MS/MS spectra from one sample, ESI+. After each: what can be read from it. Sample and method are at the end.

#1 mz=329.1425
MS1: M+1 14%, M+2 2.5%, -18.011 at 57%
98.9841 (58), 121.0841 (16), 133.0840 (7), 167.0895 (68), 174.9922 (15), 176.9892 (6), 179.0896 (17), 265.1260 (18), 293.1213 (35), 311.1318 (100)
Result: Mass differences fit H2O to 311.1318, 2 H2O to 293.1213, CH2O2 + H2O to 265.1260, C6H10O5 to 167.0895. No formula scored well. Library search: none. tR 7.1 min. Energy setting: 20.

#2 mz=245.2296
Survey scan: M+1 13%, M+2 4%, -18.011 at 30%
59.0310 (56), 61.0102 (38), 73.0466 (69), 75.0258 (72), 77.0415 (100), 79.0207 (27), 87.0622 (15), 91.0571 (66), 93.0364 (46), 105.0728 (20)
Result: No formula scored well. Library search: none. tR 7.2 min. Energy setting: 35.

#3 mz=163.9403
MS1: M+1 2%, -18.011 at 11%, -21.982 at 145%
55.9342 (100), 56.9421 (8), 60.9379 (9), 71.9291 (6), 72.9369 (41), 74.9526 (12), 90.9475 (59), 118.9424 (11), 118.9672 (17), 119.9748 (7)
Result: Reads as inorganic or metal-containing ion. tR 7.2 min. Energy setting: 35.

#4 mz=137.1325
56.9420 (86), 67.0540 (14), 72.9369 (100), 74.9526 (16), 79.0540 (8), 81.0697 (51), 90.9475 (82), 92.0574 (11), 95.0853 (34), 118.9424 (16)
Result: The ion is C10H17+. Much of the strong signal is not assigned to this ion. The spectrum may be mixed. tR 7.2 min. Energy setting: 35.

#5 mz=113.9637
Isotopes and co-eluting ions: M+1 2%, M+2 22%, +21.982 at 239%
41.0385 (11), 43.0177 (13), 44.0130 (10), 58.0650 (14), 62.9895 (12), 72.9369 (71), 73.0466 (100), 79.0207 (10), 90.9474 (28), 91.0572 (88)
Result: No formula scored well. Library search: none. tR 7.2 min. Energy setting: 35.

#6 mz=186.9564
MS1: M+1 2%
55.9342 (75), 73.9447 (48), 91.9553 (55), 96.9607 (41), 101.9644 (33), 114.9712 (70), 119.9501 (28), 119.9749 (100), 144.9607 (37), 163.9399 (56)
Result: Reads as inorganic or metal-containing ion. tR 7.2 min. Energy setting: 20.

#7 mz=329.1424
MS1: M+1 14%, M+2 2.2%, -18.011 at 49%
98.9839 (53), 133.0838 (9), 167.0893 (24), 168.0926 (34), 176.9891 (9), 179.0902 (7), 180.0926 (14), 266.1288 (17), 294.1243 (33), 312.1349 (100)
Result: Mass differences fit C6H10O5 to 167.0893. No formula scored well. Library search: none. tR 7.2 min. Energy setting: 20.

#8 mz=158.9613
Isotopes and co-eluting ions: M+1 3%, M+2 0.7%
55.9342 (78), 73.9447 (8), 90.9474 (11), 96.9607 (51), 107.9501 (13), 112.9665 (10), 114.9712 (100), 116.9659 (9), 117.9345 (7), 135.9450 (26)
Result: Reads as inorganic or metal-containing ion. tR 7.2 min. Energy setting: 20.

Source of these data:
Species: Homo sapiens
Acquired on: Thermo Orbitrap Fusion Lumos Tribrid
Method: reversed-phase positive mode
Treatment: rapamycin (mTOR inhibitor)
Health: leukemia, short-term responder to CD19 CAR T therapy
Material: CAR-T cells
This injection: outcome: Short term responders
Title: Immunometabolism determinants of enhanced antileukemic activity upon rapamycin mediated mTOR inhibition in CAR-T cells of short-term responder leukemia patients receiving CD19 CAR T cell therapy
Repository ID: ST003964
